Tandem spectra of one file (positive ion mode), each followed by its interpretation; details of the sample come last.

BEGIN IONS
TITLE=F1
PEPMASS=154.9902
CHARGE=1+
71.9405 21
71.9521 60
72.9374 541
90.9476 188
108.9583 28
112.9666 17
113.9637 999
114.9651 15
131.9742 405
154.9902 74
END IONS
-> Reads as inorganic or metal-containing ion. Confidence 0.80. Observed at 6.8 min.

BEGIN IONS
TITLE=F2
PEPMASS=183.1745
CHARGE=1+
55.0548 94 C4H7+
57.0704 999 C4H9+
58.0737 24
67.0546 162 C5H7+
69.0702 38
71.0858 413 C5H11+
72.9374 40
81.0701 153 C6H9+
83.0857 76 C6H11+
85.0649 17
85.1013 167 C6H13+ (loss of C6H10O)
95.0856 339 C7H11+ (loss of C5H12O)
97.1012 28
100.9567 18
109.1012 115 C8H13+ (loss of C4H10O)
113.9637 83
118.9674 241
131.9743 35
141.9590 21
141.9834 102
150.9572 42
159.9691 26
END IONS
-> [M+H-H2O]+ of C12H24O2; probably Dodecanoic acid, CCCCCCCCCCCC(=O)O or a near isomer. Likely class: Fatty Acyls. Confidence 0.72. Observed at 7.1 min.
Ranked candidates for C12H24O2 [M+H-H2O]+: Dodecanoic acid, CCCCCCCCCCCC(=O)O: 0.72; other: 0.28

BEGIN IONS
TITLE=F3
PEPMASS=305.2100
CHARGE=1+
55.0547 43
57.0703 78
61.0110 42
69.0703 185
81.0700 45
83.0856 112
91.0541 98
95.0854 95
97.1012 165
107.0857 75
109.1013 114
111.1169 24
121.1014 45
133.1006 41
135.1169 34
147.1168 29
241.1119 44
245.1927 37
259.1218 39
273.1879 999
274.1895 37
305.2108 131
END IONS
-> Best ion formula, uncertain: C19H29O3+. Much of the strong signal is not assigned to this ion. Observed at 7.0 min.

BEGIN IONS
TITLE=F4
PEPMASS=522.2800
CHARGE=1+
60.0448 28
60.0812 68 C3H10N+
67.0545 34
69.0702 26
81.0700 59 C6H9+
86.0965 232 C5H12N+
87.0997 59
88.0393 175 C3H6NO2+
95.0855 53 C7H11+
98.9841 41 H4O4P+
104.1070 972 C5H14NO+
105.1103 233
106.0498 108 C3H8NO3+
109.1012 27
124.9998 91 C2H6O4P+
155.0103 67 C3H8O5P+
184.0733 999 C5H15NO4P+
185.0768 279
186.0777 56
263.2364 38
337.2733 186 C21H37O3+
503.3324 45
END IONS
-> A weak lead: LPS 18:2, C24H44NO9P, [M+H]+. Confidence 0.68. Observed at 6.8 min.

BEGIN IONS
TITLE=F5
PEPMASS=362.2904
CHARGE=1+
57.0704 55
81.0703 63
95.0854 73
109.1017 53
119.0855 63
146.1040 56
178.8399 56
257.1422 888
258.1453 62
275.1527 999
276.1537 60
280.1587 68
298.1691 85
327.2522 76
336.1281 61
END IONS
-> Best ion formula, uncertain: C19H40NO5+. This ion alone may not settle the call. Much of the strong signal is not assigned to this ion. Observed at 7.0 min.

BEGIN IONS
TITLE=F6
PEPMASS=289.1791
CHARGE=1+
55.0546 110 C4H7+
57.0340 468 C3H5O+
67.0545 157 C5H7+
69.0701 125 C5H9+
79.0545 255 C6H7+
90.9768 390
93.0701 249 C7H9+
97.0649 110 C6H9O+
107.0852 299 C8H11+
109.1013 395 C8H13+
122.0600 124
125.0960 98 C8H13O+
135.0810 120 C9H11O+
163.0751 999 C10H11O2+
167.1431 417 C11H19O+
169.1588 161 C11H21O+
171.1018 235 C9H15O3+
193.1224 760 C12H17O2+ (loss of C6H8O)
224.8976 129
242.9069 339
243.1742 156 C17H23O+ (loss of CH2O2)
289.1802 484 C18H25O3+ precursor
END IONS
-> Best ion formula, uncertain: C18H25O3+. This scan alone may not settle the call. Confidence 0.86. Observed at 6.9 min.

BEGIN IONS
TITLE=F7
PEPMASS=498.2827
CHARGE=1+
57.0339 39
57.0704 149 C4H9+
69.0701 39
71.0858 140 C5H11+
81.0700 53 C6H9+
83.0856 54 C6H11+
85.1011 89 C6H13+
86.0966 14
88.0393 44 C3H6NO2+
89.0595 14
95.0856 83 C7H11+
97.1012 13
109.1012 40 C8H13+
123.1170 17
173.0207 12
184.0733 150 C5H15NO4P+
185.0768 53
239.2376 15
257.2466 16
313.2731 999 C19H37O3+
314.2752 80
326.2690 12
END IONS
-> Probably LPS 16:0, C22H44NO9P, as [M+H]+. Confidence 0.74. Observed at 6.9 min.

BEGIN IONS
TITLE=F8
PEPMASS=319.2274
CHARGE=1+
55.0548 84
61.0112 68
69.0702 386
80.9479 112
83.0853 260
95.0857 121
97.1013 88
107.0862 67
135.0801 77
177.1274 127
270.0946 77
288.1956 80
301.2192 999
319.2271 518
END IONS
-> Best ion formula, uncertain: C20H31O3+. Observed at 6.8 min.

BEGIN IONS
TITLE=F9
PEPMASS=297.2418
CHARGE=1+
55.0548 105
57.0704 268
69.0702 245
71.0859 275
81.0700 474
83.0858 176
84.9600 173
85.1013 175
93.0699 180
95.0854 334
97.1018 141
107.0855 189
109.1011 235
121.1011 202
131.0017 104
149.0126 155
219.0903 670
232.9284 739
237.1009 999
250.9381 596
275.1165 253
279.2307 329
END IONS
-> Composition C18H33O3+; not identified further. Much of the strong signal is not assigned to this ion. Observed at 7.0 min.

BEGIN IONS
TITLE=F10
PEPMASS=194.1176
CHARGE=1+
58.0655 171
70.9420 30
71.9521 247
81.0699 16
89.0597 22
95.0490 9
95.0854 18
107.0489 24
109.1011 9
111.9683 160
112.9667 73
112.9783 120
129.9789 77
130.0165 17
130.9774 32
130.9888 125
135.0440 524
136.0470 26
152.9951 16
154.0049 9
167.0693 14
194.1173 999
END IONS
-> C11H16NO2+; most likely C11H16NO2 as [M]+. No structure assigned. Observed at 6.9 min.

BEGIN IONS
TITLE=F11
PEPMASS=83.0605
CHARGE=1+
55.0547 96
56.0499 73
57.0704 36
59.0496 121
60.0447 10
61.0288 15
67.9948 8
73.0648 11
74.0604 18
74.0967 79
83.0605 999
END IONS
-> Best ion formula, uncertain: C4H7N2+. Observed at 6.9 min.

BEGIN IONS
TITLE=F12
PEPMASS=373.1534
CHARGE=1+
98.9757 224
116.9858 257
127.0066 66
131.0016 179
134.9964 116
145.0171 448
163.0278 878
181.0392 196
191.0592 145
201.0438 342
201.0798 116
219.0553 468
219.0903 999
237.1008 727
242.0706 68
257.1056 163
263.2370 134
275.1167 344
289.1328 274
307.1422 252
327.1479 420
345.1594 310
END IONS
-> Reads as metal adduct ion. Confidence 0.53. Observed at 7.0 min.

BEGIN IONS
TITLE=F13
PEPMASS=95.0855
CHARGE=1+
53.0390 22
53.9980 84
54.0344 72
55.0547 214 C4H7+ (loss of C3H4)
60.0219 9
65.0390 18
67.0546 773 C5H7+ (loss of C2H4)
68.0579 21
71.0294 165
72.0281 70
80.0345 37
81.0335 26
91.0542 23
93.0699 142
95.0855 999 C7H11+ precursor
END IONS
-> Best ion formula, uncertain: C7H11+. May be an in-source fragment. Confidence 0.68. Observed at 7.0 min.

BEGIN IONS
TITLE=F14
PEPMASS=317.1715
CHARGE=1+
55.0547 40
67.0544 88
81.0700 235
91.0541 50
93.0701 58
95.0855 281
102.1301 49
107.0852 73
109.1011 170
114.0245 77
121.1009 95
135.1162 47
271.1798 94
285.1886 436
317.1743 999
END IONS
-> By mass alone: 135.1162 C10H15+, 121.1009 C9H13+, 109.1011 C8H13+, 107.0852 C8H11+, 95.0855 C7H11+, 93.0701 C7H9+, 91.0541 C7H7+, 81.0700 C6H9+, 67.0544 C5H7+, 55.0547 C4H7+. Observed at 6.9 min.

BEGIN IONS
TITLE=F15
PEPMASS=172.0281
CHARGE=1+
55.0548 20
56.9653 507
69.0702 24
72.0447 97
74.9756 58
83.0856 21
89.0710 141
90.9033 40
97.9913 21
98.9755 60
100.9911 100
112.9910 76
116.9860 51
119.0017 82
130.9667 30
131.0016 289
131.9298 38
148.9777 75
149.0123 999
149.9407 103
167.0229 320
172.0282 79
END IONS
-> Reads as calcium adduct ion (CaC6H9N2Na+). Confidence 0.75. Observed at 7.0 min.

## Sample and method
Source given for the study: food fermentation metagenome
Mass spectrometer: Q Exactive
Preparation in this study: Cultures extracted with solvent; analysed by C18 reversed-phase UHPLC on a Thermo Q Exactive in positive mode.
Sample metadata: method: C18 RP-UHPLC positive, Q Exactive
Dataset: cheese cultures - Jan 2018
